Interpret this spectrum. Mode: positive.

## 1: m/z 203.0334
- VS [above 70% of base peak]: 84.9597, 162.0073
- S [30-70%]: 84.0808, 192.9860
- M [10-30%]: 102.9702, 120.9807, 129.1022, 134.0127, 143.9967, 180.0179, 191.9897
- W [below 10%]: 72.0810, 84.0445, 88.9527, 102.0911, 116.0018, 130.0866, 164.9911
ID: Fragments with one fitting formula: 84.0445 C4H6NO+. RT 0.2 min.

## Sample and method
Organism: Rattus norvegicus
Acquired on: maXis
Study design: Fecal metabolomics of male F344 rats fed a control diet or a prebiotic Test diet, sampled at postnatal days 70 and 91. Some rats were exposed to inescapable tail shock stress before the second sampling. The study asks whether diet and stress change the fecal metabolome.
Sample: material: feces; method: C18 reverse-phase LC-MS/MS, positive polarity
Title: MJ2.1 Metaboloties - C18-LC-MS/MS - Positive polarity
